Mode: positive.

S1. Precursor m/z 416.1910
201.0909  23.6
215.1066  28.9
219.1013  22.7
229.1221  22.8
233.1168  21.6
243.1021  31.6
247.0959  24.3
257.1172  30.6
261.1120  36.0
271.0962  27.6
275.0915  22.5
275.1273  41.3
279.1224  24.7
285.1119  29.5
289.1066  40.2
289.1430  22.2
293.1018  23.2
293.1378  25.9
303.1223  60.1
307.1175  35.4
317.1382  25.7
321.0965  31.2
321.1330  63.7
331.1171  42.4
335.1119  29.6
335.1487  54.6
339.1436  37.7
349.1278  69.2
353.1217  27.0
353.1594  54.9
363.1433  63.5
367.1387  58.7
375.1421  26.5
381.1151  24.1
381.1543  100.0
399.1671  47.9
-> Neutral losses: H2O + NH3 to 381.1543. Fragments: 381.1543 C19H25O8+, 367.1387 C18H23O8+, 353.1594 C18H25O7+, 335.1487 C18H23O6+. Likely formula C19H26O9 ([M+NH4]+, ion C19H30NO9+). Elutes at 382 s.

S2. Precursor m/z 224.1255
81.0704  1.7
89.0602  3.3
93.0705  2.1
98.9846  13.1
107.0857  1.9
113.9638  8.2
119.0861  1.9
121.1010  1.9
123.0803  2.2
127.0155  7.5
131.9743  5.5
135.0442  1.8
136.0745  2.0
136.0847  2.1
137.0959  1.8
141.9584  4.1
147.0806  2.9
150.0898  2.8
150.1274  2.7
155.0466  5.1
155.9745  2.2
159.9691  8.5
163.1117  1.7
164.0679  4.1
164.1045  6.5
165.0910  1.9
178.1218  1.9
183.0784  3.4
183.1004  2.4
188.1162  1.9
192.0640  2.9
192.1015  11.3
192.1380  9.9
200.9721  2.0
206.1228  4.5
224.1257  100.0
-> Neutral losses: C2H4O2 to 164.1045. Composition C10H19NNaO3+; not identified further. Another ion of the same compound would help confirm this. Elutes at 376 s.

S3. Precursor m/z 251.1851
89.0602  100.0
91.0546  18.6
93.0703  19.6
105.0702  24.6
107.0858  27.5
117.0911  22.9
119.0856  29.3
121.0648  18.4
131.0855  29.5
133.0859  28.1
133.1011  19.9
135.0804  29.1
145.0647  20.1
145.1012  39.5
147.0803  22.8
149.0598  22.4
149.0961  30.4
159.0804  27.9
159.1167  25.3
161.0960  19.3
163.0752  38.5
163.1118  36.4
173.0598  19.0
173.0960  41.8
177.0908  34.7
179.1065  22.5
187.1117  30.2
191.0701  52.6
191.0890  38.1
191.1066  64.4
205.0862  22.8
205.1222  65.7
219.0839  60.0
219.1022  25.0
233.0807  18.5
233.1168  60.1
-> Peaks explained: 163.1118 C11H15O+, 149.0961 C10H13O+, 131.0855 C10H11+, 89.0602 C4H9O2+. Best ion formula, uncertain: C12H27O5+. Some main peaks are unassigned, so the spectrum may be mixed. Elutes at 382 s.

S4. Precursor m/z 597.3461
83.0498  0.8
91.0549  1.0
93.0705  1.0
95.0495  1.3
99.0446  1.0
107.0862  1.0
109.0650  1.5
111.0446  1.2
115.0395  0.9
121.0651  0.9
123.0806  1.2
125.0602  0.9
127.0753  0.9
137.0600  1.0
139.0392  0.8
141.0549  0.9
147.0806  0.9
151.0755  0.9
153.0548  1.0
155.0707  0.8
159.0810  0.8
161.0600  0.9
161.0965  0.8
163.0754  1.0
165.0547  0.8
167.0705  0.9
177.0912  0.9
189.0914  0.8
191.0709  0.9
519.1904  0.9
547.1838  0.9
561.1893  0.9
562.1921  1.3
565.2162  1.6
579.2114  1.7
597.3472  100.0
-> Likely formula C26H54O13 ([M+Na]+, ion C26H54NaO13+). Class: Organooxygen compounds. Another ion of the same compound would help confirm this. Elutes at 371 s.

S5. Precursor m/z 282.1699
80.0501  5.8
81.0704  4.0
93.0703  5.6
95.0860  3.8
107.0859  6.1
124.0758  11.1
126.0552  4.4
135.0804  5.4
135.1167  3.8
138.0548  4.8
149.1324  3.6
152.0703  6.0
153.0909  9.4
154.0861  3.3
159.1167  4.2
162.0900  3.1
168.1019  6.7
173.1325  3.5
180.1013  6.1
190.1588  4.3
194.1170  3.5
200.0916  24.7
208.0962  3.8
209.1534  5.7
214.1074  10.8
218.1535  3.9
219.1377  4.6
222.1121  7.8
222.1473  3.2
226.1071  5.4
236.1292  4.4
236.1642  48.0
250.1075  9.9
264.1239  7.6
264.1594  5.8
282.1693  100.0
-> Neutral losses: H2O to 264.1594, CH2O2 to 236.1642, C4H8 to 226.1071, C5H8 to 214.1074. Assigned ions: 236.1642 C14H22NO2+, 222.1121 C12H16NO3+, 214.1074 C10H16NO4+, 200.0916 C9H14NO4+, 153.0909 C9H13O2+, 124.0758 C7H10NO+. [M+H]+ of C15H23NO4; best candidate, uncertain: Dainic Acid A, CC(C)=CCC=C(C)C1CNC(C(=O)O)C1CC(=O)O. Class: Carboxylic acids and derivatives. Elutes at 371 s.
Possible structures for C15H23NO4 [M+H]+ (probability): Dainic Acid A, CC(C)=CCC=C(C)C1CNC(C(=O)O)C1CC(=O)O, p=0.55; other, p=0.45

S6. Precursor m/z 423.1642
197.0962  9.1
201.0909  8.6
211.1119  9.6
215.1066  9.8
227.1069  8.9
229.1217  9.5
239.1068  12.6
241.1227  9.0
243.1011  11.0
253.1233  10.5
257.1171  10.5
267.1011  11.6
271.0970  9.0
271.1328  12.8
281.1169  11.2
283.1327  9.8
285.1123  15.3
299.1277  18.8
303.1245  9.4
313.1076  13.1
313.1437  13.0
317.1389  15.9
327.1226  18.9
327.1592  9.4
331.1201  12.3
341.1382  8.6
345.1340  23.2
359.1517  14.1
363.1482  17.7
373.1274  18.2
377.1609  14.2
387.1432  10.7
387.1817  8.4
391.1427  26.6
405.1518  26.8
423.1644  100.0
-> Neutral losses: 2 H2O to 387.1432, CH2O2 to 377.1609, C6H12O6 to 243.1011. Fragments: 377.1609 C20H25O7+, 345.1340 C19H21O6+, 327.1226 C19H19O5+, 317.1389 C18H21O5+, 299.1277 C18H19O4+, 285.1123 C17H17O4+. Likely formula C21H26O9 ([M+H]+, ion C21H27O9+). Elutes at 373 s.

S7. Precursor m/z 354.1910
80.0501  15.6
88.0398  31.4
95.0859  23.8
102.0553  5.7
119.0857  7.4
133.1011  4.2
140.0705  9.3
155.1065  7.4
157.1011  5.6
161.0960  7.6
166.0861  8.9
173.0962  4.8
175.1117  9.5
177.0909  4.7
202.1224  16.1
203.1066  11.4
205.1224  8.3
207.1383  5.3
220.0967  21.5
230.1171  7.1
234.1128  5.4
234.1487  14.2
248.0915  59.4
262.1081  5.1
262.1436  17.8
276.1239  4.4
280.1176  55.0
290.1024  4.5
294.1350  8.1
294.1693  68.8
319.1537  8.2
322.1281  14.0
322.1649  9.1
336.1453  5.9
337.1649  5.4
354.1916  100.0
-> Neutral losses: CH4O to 322.1649, H2O + NH3 to 319.1537. Peaks explained: 280.1176 C14H18NO5+, 95.0859 C7H11+, 88.0398 C3H6NO2+. Likely formula C18H27NO6 ([M+H]+, ion C18H28NO6+). Elutes at 383 s.
Possible structures for C18H27NO6 [M+H]+ (probability): COC(=O)CC1C(C(C)=CC=CC(C)C(=O)OC)CNC1C(=O)OC (in silico), p=0.14; other, p=0.86

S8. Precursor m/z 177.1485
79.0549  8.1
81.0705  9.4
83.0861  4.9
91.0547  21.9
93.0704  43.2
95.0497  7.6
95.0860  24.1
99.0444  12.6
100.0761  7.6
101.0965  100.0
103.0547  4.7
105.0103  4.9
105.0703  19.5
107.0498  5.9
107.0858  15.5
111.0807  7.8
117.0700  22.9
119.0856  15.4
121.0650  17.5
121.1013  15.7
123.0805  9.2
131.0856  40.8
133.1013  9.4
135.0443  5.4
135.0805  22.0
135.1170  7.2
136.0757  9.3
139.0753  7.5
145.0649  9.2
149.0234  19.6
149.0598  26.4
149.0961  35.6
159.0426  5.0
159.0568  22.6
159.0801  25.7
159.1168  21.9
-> Fragments: 101.0965 C6H13O+, 95.0860 C7H11+, 93.0704 C7H9+. Likely formula C9H20O3 ([M+H]+, ion C9H21O3+). Elutes at 375 s.

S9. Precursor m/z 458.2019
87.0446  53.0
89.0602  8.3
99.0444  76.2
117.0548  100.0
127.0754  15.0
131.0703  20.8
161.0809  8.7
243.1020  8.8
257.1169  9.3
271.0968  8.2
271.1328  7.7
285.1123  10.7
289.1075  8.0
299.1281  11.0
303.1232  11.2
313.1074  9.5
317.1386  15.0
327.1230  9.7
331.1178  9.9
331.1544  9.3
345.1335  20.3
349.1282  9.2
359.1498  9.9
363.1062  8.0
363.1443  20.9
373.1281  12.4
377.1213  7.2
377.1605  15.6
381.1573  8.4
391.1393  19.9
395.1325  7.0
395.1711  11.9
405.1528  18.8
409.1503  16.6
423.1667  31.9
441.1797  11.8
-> Neutral losses: H2O + NH3 to 423.1667. Fragment formulas: 423.1667 C21H27O9+, 363.1443 C19H23O7+, 131.0703 C6H11O3+, 117.0548 C5H9O3+, 99.0444 C5H7O2+, 87.0446 C4H7O2+. Likely formula C21H28O10 ([M+NH4]+, ion C21H32NO10+). Elutes at 379 s.

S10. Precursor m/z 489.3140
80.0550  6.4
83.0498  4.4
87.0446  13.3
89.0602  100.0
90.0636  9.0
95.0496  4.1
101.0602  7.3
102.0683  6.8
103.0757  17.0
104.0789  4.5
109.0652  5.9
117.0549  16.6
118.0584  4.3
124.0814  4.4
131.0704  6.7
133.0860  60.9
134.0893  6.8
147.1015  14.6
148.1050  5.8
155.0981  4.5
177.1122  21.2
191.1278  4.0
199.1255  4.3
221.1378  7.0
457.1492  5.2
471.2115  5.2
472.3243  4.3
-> Small ions: 147.1015 C7H15O3+, 133.0860 C6H13O3+, 131.0704 C6H11O3+, 117.0549 C5H9O3+, 103.0757 C5H11O2+, 101.0602 C5H9O2+, 89.0602 C4H9O2+, 87.0446 C4H7O2+. No formula scored well. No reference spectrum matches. Elutes at 375 s.

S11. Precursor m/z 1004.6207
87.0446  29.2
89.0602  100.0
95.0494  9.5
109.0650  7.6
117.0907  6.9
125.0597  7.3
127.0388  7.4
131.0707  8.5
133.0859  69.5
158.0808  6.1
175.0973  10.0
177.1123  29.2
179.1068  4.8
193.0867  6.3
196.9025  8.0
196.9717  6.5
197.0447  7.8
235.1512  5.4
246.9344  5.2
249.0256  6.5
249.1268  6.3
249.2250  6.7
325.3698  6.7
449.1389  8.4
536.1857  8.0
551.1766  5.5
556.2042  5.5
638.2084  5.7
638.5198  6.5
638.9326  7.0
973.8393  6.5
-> Fragments: 133.0859 C6H13O3+, 89.0602 C4H9O2+. Likely OCCOCCOCCOCCOCCOCCOCCOCCOCCOCCOCCOCCOCCOCCOCCOCCOCCOCCOCCOCCOCCOCCO (C44H90O23, [M+NH4]+). Class: Organooxygen compounds. Elutes at 380 s.
Possible structures for C44H90O23 [M+NH4]+ (probability): OCCOCCOCCOCCOCCOCCOCCOCCOCCOCCOCCOCCOCCOCCOCCOCCOCCOCCOCCOCCOCCOCCO, p=0.71; other, p=0.29

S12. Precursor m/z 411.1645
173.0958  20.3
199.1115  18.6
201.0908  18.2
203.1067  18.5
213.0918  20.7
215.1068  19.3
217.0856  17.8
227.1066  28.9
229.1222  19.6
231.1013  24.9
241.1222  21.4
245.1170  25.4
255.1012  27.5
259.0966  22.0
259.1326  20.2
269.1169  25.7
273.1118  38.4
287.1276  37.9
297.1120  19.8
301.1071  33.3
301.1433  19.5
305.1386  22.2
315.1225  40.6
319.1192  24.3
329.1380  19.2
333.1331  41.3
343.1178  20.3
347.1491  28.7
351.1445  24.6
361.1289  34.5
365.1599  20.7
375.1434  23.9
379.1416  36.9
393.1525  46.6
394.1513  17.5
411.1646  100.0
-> Neutral losses: 2 H2O to 375.1434, C2H4O2 to 351.1445, CH2O2 + H2O to 347.1491, C6H12O6 to 231.1013. Fragments: 361.1289 C19H21O7+, 333.1331 C18H21O6+, 315.1225 C18H19O5+, 301.1071 C17H17O5+, 287.1276 C17H19O4+, 273.1118 C16H17O4+. Likely formula C20H26O9 ([M+H]+, ion C20H27O9+). Elutes at 379 s.

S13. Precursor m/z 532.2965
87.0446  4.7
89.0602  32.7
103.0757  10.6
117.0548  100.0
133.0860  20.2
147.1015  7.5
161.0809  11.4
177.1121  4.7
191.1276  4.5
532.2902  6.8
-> Main product ions: 133.0860 C6H13O3+, 117.0548 C5H9O3+, 89.0602 C4H9O2+. [M+NH4]+ of C22H42O13; a weak lead is COC(=O)COCCOCCOCCOCCOCCOCCOCCOCCOCC(=O)OC or something close to it. Class: Carboxylic acids and derivatives. Elutes at 381 s.
Possible structures for C22H42O13 [M+NH4]+ (probability): COC(=O)COCCOCCOCCOCCOCCOCCOCCOCCOCC(=O)OC, p=0.42; O=C(O)CCOCCOCCOCCOCCOCCOCCOCCOCCOCCC(=O)O, p=0.26; other, p=0.32

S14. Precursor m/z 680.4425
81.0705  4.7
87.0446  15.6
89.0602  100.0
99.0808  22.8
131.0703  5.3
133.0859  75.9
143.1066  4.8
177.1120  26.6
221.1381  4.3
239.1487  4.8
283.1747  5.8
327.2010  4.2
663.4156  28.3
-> Assigned ions: 177.1120 C8H17O4+, 133.0859 C6H13O3+, 131.0703 C6H11O3+, 99.0808 C6H11O+, 89.0602 C4H9O2+, 87.0446 C4H7O2+. [M+NH4]+ of C30H62O15; a weak lead is OCCOCCOCCOCCOCCOCCOCCCCOCCOCCOCCOCCOCCOCCOCCO or something close to it. Class: Organooxygen compounds. Elutes at 380 s.
Possible structures for C30H62O15 [M+NH4]+ (probability): CCOCCOCCOCCOCCOCCOCCOCCOCCOCCOCCOCCOCCOCCOCCO, p=0.30; OCCOCCOCCOCCOCCOCCOCCCCOCCOCCOCCOCCOCCOCCOCCO, p=0.17; other, p=0.53

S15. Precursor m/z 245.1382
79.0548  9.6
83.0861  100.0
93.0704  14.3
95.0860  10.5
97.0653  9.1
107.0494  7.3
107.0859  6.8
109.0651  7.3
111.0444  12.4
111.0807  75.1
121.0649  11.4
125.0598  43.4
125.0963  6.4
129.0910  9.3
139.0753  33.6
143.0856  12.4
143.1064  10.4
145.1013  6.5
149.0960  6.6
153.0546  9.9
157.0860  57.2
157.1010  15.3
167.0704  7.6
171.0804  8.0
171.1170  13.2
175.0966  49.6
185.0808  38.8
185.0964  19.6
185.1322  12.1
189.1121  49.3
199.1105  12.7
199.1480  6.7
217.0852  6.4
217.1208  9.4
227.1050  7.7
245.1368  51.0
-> Neutral losses: C6H10O5 to 83.0861. Small ions: 157.0860 C8H13O3+, 125.0598 C7H9O2+, 111.0807 C7H11O+, 111.0444 C6H7O2+, 95.0860 C7H11+, 93.0704 C7H9+, 83.0861 C6H11+, 79.0548 C6H7+. Candidate ion formulas, none certain: C12H21O5+ 0.82. The first would be C12H20O5 as [M+H]+. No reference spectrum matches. Elutes at 375 s.

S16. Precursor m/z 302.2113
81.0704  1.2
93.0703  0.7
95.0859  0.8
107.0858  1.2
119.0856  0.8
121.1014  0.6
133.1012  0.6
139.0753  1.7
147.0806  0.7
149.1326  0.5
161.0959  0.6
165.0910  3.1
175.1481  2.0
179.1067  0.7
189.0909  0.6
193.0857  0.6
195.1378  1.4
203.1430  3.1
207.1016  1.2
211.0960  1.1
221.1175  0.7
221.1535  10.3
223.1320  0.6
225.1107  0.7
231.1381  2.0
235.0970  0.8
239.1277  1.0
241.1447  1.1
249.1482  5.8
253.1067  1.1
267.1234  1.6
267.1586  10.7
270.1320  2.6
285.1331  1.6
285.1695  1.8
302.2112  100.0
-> Small ions: 133.1012 C10H13+, 121.1014 C9H13+, 119.0856 C9H11+, 107.0858 C8H11+, 95.0859 C7H11+, 93.0703 C7H9+, 81.0704 C6H9+. No formula scored well. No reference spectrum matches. Elutes at 383 s.

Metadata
Study organism: Microbiota
Acquired on: Q Exactive
Method: Q Exactive
Material: coral reef dissolved organic matter
Study: 190325 TX CU18 MCSMAC MeOH H20 FA
